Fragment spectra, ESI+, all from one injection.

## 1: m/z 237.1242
55.9350 4
84.9599 7
95.1229 4
106.9498 3
120.0808 100 C8H10N+ loss of C4H7NO3
181.9193 4
183.9126 5
198.0119 3
213.9240 26
C12H17N2O3+; most likely C12H16N2O3 as [M+H]+. No structure assigned. A better scan would help confirm this. RT 1.3 min.

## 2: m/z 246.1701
74.6618 4
85.0285 100 C4H5O2+ loss of C8H19NO2
87.7732 4
155.3483 5
155.3616 5
187.0963 19 C9H15O4+ loss of C3H9N
202.6996 5
246.1704 31 precursor
Ion formula C12H24NO4+; adduct and structure open. RT 1.9 min.

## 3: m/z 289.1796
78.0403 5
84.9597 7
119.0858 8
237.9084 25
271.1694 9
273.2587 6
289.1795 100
Ion formula C18H25O3+; adduct and structure open. A better scan would help confirm this. RT 4.3 min.

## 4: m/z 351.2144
57.0705 4 C4H9+
67.0548 23 C5H7+
71.0861 10 C5H11+
79.0545 8 C6H7+
81.0704 26 C6H9+
83.0859 7 C6H11+
93.0703 16 C7H9+
95.0858 19 C7H11+
99.0808 8 C6H11O+
100.1124 5
105.0702 5 C8H9+
107.0861 7 C8H11+
109.1015 7 C8H13+
119.0859 5 C9H11+
121.1019 6 C9H13+
133.1009 4 C10H13+
147.1178 5 C11H15+
149.1331 7 C11H17+
151.1119 4 C10H15O+
161.1331 6 C12H17+ loss of C6H15NaO5
167.0920 4 C6H15O5+ loss of C12H17Na
195.1950 5
277.2158 6 C18H29O2+ loss of H3NaO3
333.2031 5 C18H30NaO4+ loss of H2O
351.2148 100 precursor
Best ion formula, uncertain: C18H32NaO5+. RT 4.7 min.

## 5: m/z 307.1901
57.0339 29 C3H5O+
67.0547 11 C5H7+
79.0544 9 C6H7+
81.0699 10 C6H9+
83.0492 26 C5H7O+
93.0697 10 C7H9+
95.0857 10 C7H11+
97.1013 9 C7H13+
105.0700 14 C8H9+
107.0492 13 C7H7O+
111.0442 26 C6H7O2+ loss of C12H20O2
111.0807 8 C7H11O+ loss of C11H16O3
121.0644 10 C8H9O+ loss of C10H18O3
135.0804 16 C9H11O+ loss of C9H16O3
135.1178 7 C10H15+ loss of C8H12O4
151.0756 8 C9H11O2+ loss of C9H16O2
159.1171 8 C12H15+ loss of C6H12O4
163.0751 11 C10H11O2+ loss of C8H16O2
177.1263 7
179.0704 9 C10H11O3+ loss of C8H16O
201.7899 8
202.8959 16
220.9060 37
233.1530 22 C15H21O2+ loss of C3H6O2
261.1842 13 C17H25O2+ loss of CH2O2
289.1794 100 C18H25O3+ loss of H2O
290.1830 9
307.1887 57 precursor
Best ion formula, uncertain: C18H27O4+. RT 4.9 min.

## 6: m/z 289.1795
57.0341 16 C3H5O+
67.0545 7 C5H7+
79.0544 6 C6H7+
81.0701 8 C6H9+
91.0543 6 C7H7+ loss of C11H18O3
93.0703 5 C7H9+ loss of C11H16O3
97.1016 5 C7H13+ loss of C11H12O3
105.0698 15 C8H9+ loss of C10H16O3
107.0492 9 C7H7O+ loss of C11H18O2
107.0853 6 C8H11+ loss of C10H14O3
117.0698 5 C9H9+ loss of C9H16O3
119.0855 18 C9H11+ loss of C9H14O3
133.0651 7 C9H9O+ loss of C9H16O2
133.1011 5 C10H13+ loss of C8H12O3
135.0807 17 C9H11O+ loss of C9H14O2
143.0860 5 C11H11+ loss of C7H14O3
145.0649 7 C10H9O+ loss of C8H16O2
145.1005 5 C11H13+ loss of C7H12O3
147.0805 15 C10H11O+ loss of C8H14O2
159.0807 26 C11H11O+ loss of C7H14O2
161.0963 5 C11H13O+ loss of C7H12O2
163.0759 7 C10H11O2+ loss of C8H14O
215.1428 5 C15H19O+ loss of C3H6O2
233.1533 10 C15H21O2+ loss of C3H4O
237.9079 15
261.1860 5 C17H25O2+ loss of CO
271.1676 28
289.1793 100 precursor
Ion formula C18H25O3+; adduct and structure open. RT 4.9 min.

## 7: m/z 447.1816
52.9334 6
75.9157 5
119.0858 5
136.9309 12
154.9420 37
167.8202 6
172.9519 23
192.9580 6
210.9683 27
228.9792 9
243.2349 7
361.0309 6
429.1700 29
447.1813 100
Precursor loses H2O to 429.1700. Small ions: 119.0858 C9H11+. No confident formula. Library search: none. RT 5.8 min.

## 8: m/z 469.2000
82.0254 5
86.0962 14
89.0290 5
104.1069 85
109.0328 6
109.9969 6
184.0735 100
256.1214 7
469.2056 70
Small ions: 104.1069 C5H14NO+, 86.0962 C5H12N+. Possible markers: 104.1069 (choline). No confident formula. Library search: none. RT 5.8 min.

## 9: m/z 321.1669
67.0545 4 C5H7+
69.0702 6 C5H9+
71.0857 3 C5H11+
79.0545 3 C6H7+
81.0700 6 C6H9+
93.0700 3 C7H9+
95.0497 3 C6H7O+
95.0855 6 C7H11+
105.0697 11 C8H9+
119.0858 3 C9H11+
120.8872 3
151.1115 6 C10H15O+ loss of C6H11NaO4
159.0795 4 C11H11O+ loss of C5H15NaO4
271.1696 3
289.1798 12
303.2315 19
321.1677 100 precursor
Best ion formula, uncertain: C16H26NaO5+. A better scan would help confirm this. RT 6.0 min.

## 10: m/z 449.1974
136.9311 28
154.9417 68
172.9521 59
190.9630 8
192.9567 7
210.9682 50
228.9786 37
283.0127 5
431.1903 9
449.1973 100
Ranked ion formulas (unconfirmed): C22H34NaO6S+ (71% of fragment height). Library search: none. RT 6.2 min.

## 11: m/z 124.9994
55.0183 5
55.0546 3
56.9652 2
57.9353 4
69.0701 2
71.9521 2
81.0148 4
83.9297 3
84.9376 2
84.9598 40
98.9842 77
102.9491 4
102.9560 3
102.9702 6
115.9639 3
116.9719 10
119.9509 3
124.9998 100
Likely inorganic or metal-containing ion. RT 6.2 min.

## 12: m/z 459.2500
50.0689 7
68.0653 6
105.0186 7 C3H5O4+
146.9818 73 C2H5NaO4P+
313.2730 30 C19H37O3+ loss of C2H4NaO4P
355.3870 7
389.8448 7
459.2477 100 precursor
Best ion formula, uncertain: C21H41NaO7P+. A better scan would help confirm this. RT 6.2 min.
Chance of each structure for C21H41O7P [M+Na]+: C=COP(=O)(O)OCC(O)COC(=O)CCCCCCCCCCCCCCC 16%; CCCCCCCCCCCCCCCC(=O)OCC(O)COP1(=O)OCCO1 (in silico) 6%; none of these 78%

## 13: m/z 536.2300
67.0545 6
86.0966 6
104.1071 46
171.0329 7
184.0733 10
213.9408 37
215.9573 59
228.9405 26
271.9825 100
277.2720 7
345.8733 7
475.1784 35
Small ions: 104.1071 C5H14NO+, 86.0966 C5H12N+, 67.0545 C5H7+. Possible markers: 104.1071 (choline). No confident formula. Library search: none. RT 6.3 min.

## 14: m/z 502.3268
69.0703 2
86.0965 25 C5H12N+
104.1069 100 C5H14NO+
105.1105 2
120.9662 8
177.1466 2
200.8849 2
339.2903 10 C21H39O3+ loss of C3H11NNaO3P
426.6584 2
441.2355 3
443.2533 61 C21H41NaO6P+ loss of C3H9N
444.2571 9
459.2473 33
502.3238 9 precursor
C24H50NNaO6P+; most likely C24H50NO6P as [M+Na]+. No structure assigned. Class: Glycerophospholipids. RT 6.4 min.

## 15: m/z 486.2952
55.0718 5
176.9920 59 C3H7NaO5P+
221.9658 6
272.7947 6
292.9249 7
296.1924 6
344.2197 7 C14H35NO6P+ loss of C9H11Na
443.2537 100 C21H41NaO6P+ loss of C2H5N
444.2587 8
486.2953 11 precursor
Likely the lipid LPE O-18:2 (C23H46NO6P, [M+Na]+). RT 6.5 min.

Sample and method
Sample origin: Mus musculus
Instrument: Q Exactive
Sex: female
Extract: methanol-water (1:1)
Method: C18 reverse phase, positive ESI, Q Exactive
Material: uterine cervix
Study: ABX 3D Mouse Plates 17-21
Repository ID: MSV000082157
